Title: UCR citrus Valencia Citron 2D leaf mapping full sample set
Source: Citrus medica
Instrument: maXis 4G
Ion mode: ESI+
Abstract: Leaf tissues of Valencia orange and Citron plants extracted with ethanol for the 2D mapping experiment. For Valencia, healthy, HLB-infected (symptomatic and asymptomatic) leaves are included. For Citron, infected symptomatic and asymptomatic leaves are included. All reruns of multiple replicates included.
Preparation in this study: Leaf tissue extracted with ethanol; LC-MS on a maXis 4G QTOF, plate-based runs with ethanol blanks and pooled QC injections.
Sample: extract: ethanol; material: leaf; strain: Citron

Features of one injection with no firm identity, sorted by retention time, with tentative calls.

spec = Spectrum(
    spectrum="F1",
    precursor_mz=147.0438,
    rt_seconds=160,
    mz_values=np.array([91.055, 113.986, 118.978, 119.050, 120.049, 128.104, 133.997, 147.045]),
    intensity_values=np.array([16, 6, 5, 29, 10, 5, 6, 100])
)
Ion formula C9H7O2+; adduct and structure open. A better scan would help confirm this.
Assigned peaks: 147.045 = precursor | 119.050 = C8H7O+ | 91.055 = C7H7+

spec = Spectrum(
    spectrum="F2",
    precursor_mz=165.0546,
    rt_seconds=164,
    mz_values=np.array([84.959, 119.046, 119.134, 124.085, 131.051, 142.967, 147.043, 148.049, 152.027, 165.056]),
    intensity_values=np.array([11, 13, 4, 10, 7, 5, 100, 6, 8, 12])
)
Ion formula C9H9O3+; adduct and structure open. A better scan would help confirm this.
Assigned peaks: 147.043 = C9H7O2+

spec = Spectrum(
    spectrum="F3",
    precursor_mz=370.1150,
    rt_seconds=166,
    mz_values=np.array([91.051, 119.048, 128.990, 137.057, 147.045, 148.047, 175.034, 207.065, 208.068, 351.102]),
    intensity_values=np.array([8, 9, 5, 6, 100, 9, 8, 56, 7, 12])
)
Best ion formula, uncertain: C16H20NO9+. A better scan would help confirm this.

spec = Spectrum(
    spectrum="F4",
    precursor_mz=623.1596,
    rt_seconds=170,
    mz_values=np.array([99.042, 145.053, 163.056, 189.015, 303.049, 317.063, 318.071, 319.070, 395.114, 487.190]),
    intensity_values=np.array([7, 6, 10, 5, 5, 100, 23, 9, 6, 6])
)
C28H31O16+; most likely C28H30O16 as [M+H]+. No structure assigned.
Assigned peaks: 317.063 = C16H13O7+ | 303.049 = C15H11O7+

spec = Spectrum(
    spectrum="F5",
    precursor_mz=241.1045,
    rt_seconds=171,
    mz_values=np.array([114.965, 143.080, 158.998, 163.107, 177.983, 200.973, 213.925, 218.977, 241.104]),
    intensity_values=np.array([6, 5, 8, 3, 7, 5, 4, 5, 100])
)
Ion formula C10H18NaO5+; adduct and structure open. This ion alone may not settle the call.

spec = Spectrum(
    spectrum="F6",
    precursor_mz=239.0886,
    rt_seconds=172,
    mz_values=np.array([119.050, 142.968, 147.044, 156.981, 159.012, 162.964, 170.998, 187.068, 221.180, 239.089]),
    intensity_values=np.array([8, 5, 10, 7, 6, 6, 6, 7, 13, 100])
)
Ion formula C10H16NaO5+; adduct and structure open. This ion alone may not settle the call.

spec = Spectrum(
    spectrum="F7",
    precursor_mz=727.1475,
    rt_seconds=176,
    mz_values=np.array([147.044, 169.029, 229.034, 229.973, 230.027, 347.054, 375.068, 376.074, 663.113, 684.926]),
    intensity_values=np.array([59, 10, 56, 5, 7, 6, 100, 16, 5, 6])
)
Best ion formula, uncertain: C32H32NaO18+.
Assigned peaks: 229.034 = C9H9O7+ | 147.044 = C9H7O2+

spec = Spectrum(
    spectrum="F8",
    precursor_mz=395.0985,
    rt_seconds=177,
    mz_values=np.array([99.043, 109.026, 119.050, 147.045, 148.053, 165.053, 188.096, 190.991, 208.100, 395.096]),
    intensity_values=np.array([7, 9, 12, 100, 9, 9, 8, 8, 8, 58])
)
C18H19O10+; most likely C18H20O11 as [M+H-H2O]+. No structure assigned. A better scan would help confirm this.
Assigned peaks: 395.096 = precursor | 165.053 = C9H9O3+ | 147.045 = C9H7O2+ | 119.050 = C8H7O+ | 99.043 = C5H7O2+

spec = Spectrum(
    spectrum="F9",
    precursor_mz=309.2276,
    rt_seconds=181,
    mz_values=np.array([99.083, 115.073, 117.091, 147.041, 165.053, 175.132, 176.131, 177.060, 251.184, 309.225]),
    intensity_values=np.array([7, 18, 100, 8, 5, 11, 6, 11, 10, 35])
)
C15H33O6+; most likely C15H32O6 as [M+H]+. No structure assigned. A better scan would help confirm this.
Candidates for C15H32O6 [M+H]+, with the chance of each: PPG (5), CC(O)COC(C)COC(C)COC(C)COC(C)CO 16% | CC(O)COC(C)COCC(C)OCC(C)OCC(C)O 4% | none of these 80%
Assigned peaks: 309.225 = precursor | 251.184 = C12H27O5+ | 175.132 = C9H19O3+ | 117.091 = C6H13O2+

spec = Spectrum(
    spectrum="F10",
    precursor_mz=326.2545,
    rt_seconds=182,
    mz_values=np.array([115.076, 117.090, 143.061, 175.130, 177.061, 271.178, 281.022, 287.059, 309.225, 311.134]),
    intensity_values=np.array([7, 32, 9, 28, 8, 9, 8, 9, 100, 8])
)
Tentatively PPG (5), CC(O)COC(C)COC(C)COC(C)COC(C)CO or a related isomer (C15H32O6, [M+NH4]+). A better scan would help confirm this.
Candidates for C15H32O6 [M+NH4]+, with the chance of each: PPG (5), CC(O)COC(C)COC(C)COC(C)COC(C)CO 28% | none of these 72%
Assigned peaks: 309.225 = C15H33O6+ | 117.090 = C6H13O2+ | 115.076 = C6H11O2+

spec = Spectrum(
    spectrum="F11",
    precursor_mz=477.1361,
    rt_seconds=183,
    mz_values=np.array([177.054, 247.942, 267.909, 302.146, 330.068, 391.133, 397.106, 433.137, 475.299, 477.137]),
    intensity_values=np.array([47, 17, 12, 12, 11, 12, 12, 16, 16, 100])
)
Best ion formula, uncertain: C21H26NaO11+.

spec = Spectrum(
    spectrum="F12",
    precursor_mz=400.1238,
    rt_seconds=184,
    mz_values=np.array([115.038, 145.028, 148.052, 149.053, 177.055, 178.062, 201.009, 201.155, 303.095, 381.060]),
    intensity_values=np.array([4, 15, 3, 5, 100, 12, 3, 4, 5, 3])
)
C17H22NO10+; most likely C17H18O10 as [M+NH4]+. No structure assigned.
Candidates for C17H18O10 [M+NH4]+, with the chance of each: COC(=O)C(O)C1OC(=O)C(O)C1OC(=O)C=Cc1ccc(O)c(OC)c1 10% | COC(=O)C(CC(=O)O)C(OC(=O)C=Cc1ccc(O)c(OC)c1)C(=O)O (in silico) 3% | none of these 87%
Assigned peaks: 177.055 = C10H9O3+ | 145.028 = C9H5O2+

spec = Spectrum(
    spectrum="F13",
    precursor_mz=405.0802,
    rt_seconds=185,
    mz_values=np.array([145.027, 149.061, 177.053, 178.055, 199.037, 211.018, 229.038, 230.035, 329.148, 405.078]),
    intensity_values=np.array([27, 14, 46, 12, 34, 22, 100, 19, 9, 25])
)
Best ion formula, uncertain: C17H18NaO10+.
Assigned peaks: 405.078 = precursor | 177.053 = C10H9O3+ | 145.027 = C7H6NaO2+

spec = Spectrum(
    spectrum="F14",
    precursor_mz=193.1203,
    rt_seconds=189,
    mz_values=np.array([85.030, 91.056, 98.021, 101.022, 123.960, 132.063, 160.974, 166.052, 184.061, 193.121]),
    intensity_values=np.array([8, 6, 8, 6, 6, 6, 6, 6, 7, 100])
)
Ion formula C10H18NaO2+; adduct and structure open. This ion alone may not settle the call.

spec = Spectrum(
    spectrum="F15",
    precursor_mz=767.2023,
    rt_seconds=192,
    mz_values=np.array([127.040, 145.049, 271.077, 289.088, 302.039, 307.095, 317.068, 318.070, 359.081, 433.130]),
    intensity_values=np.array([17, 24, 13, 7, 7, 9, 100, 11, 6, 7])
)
Best ion formula, uncertain: C34H39O20+. A better scan would help confirm this.

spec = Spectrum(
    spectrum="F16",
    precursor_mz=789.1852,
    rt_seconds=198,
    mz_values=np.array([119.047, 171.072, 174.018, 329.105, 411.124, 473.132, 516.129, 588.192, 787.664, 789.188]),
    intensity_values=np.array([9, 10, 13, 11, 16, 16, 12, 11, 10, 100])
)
C34H38NaO20+; most likely C34H38O20 as [M+Na]+. No structure assigned. This ion alone may not settle the call.
Assigned peaks: 789.188 = precursor | 329.105 = C11H21O11+ | 119.047 = C6H8NaO+

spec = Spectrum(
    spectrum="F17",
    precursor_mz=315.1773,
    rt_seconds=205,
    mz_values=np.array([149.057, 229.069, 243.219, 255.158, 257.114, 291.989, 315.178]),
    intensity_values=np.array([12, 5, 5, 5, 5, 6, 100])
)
Best ion formula, uncertain: C14H28NaO6+.
Assigned peaks: 315.178 = precursor | 229.069 = C8H14NaO6+

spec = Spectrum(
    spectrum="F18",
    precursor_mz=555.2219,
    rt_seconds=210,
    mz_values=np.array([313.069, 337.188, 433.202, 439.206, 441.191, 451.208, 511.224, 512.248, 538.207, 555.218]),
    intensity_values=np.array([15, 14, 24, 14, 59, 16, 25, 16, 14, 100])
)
Best ion formula, uncertain: C28H36NaO10+. A better scan would help confirm this.
Assigned peaks: 555.218 = precursor | 441.191 = C25H29O7+ | 439.206 = C24H32NaO6+ | 337.188 = C15H29O8+

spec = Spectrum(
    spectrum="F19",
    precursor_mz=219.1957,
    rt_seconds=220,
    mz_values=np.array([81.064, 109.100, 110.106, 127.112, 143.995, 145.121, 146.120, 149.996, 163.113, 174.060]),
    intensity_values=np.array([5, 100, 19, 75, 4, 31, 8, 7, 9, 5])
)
Best ion formula, uncertain: C12H27O3+. The call may need more than this one scan.
Assigned peaks: 145.121 = C8H17O2+ | 109.100 = C8H13+

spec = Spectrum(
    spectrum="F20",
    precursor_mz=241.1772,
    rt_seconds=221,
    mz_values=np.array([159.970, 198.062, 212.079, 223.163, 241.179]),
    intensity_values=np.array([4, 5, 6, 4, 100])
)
Ion formula C12H26NaO3+; adduct and structure open. This ion alone may not settle the call.

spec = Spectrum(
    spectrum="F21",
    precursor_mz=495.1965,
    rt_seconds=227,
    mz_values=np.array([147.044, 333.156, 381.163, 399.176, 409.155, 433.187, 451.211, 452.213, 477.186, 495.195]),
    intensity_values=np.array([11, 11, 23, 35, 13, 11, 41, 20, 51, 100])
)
Best ion formula, uncertain: C26H32NaO8+. A better scan would help confirm this.
Assigned peaks: 495.195 = precursor | 477.186 = C26H30NaO7+ | 451.211 = C25H32NaO6+ | 433.187 = C23H29O8+ | 381.163 = C21H26NaO5+ | 333.156 = C15H25O8+ | 147.044 = C9H7O2+

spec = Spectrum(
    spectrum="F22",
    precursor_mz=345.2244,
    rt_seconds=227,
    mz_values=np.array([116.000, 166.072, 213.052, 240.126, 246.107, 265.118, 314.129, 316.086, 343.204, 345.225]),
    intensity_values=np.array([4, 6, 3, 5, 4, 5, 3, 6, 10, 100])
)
Ion formula C16H34NaO6+; adduct and structure open. This ion alone may not settle the call.

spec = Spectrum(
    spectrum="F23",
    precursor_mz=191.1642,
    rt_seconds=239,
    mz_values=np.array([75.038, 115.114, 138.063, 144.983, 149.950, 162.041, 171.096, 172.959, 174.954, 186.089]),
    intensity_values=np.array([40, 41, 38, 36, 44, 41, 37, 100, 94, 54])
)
Ion formula C10H23O3+; adduct and structure open. A better scan would help confirm this.

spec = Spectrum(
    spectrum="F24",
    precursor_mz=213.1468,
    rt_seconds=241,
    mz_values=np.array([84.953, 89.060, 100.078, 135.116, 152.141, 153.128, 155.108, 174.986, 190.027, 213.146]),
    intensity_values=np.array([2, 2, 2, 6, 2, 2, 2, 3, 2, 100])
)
Best ion formula, uncertain: C12H21O3+. A better scan would help confirm this.

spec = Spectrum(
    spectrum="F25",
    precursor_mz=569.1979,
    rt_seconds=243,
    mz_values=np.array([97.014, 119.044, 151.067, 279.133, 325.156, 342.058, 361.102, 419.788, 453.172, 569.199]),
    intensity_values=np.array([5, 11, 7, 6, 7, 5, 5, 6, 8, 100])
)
Best ion formula, uncertain: C28H34NaO11+. This ion alone may not settle the call.
Assigned peaks: 569.199 = precursor | 361.102 = C20H18NaO5+ | 325.156 = C22H22NaO+ | 279.133 = C17H20NaO2+ | 97.014 = CH5O5+

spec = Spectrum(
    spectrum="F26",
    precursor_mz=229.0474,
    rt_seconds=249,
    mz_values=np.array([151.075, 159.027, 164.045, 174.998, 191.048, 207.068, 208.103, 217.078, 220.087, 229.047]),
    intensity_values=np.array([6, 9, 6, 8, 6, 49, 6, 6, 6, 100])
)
Ion formula C11H10NaO4+; adduct and structure open. This ion alone may not settle the call.

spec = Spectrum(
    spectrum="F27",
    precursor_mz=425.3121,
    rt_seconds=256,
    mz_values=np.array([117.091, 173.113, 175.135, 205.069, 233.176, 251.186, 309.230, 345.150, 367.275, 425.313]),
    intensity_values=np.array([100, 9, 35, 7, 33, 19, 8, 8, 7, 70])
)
Likely PPG (7), CC(O)COC(C)COC(C)COC(C)COC(C)COC(C)COC(C)CO (C21H44O8, [M+H]+).
Candidates for C21H44O8 [M+H]+, with the chance of each: PPG (7), CC(O)COC(C)COC(C)COC(C)COC(C)COC(C)COC(C)CO 81% | none of these 19%
Assigned peaks: 425.313 = precursor | 251.186 = C12H27O5+ | 233.176 = C12H25O4+ | 205.069 = C8H13O6+ | 117.091 = C6H13O2+

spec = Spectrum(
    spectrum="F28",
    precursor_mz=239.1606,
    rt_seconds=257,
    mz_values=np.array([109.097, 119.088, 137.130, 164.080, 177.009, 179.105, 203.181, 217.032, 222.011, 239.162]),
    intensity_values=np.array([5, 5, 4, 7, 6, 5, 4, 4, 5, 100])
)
Ion formula C12H24NaO3+; adduct and structure open. This ion alone may not settle the call.

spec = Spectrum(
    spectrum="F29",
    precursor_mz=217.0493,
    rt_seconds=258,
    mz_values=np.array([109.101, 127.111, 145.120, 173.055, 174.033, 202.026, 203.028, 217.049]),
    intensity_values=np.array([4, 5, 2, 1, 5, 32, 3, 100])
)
C12H9O4+; most likely C12H8O4 as [M+H]+. No structure assigned. A better scan would help confirm this.
Candidates for C12H8O4 [M+H]+, with the chance of each: Isobergaptene, COc1cc2occc2c2oc(=O)ccc12 14% | Bergapten, COc1c2ccoc2cc2oc(=O)ccc12 10% | 4-methoxyfuro[2,3-f][1]benzofuran-8-carbaldehyde, COc1c2ccoc2c(C=O)c2ccoc12 7% | 4-methoxyfuro[2,3-f]chromen-7-one, COc1cc2oc(=O)ccc2c2occc12 7% | 4-methoxyfuro[2,3-g]chromen-6-one, COc1c2ccoc2cc2ccc(=O)oc12 3% | none of these 59%

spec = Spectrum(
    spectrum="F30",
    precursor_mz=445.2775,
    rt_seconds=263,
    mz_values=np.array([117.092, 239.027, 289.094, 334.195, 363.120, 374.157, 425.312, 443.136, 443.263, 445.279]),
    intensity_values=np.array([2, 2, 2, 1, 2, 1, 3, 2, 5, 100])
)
Best ion formula, uncertain: C21H42NaO8+. This ion alone may not settle the call.

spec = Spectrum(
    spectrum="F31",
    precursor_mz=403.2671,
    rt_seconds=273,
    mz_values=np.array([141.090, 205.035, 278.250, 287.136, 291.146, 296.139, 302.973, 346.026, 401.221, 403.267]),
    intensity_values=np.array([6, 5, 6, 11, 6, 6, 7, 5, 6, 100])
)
Best ion formula, uncertain: C19H40NaO7+. This ion alone may not settle the call.

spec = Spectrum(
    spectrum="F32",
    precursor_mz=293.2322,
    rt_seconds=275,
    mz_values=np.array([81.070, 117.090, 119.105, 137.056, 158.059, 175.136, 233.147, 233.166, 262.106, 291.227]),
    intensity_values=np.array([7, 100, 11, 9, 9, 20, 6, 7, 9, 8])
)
Best ion formula, uncertain: C15H33O5+. A better scan would help confirm this.
Assigned peaks: 119.105 = C6H15O2+ | 117.090 = C6H13O2+ | 81.070 = C6H9+

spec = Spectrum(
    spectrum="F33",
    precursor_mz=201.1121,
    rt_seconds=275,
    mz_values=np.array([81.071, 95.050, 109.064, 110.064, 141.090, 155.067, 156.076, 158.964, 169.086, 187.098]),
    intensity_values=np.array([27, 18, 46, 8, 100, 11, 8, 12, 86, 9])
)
C10H17O4+; most likely C10H16O4 as [M+H]+. No structure assigned.
Candidates for C10H16O4 [M+H]+, with the chance of each: dimethyl cyclohexanedicarboxylate, COC(=O)C1CCC(C(=O)OC)CC1 19% | dimethyl (1R,2R)-cyclohexane-1,2-dicarboxylate, COC(=O)C1CCCCC1C(=O)OC 4% | none of these 77%
Assigned peaks: 169.086 = C9H13O3+ | 141.090 = C8H13O2+ | 109.064 = C7H9O+ | 95.050 = C6H7O+

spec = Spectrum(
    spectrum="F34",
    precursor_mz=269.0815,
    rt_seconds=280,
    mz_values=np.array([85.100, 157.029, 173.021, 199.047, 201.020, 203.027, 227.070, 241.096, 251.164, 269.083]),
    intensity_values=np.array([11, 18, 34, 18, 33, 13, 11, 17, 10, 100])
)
Neutral losses: C2H2O to 227.070, C5H8 to 201.020. No confident formula. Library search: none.
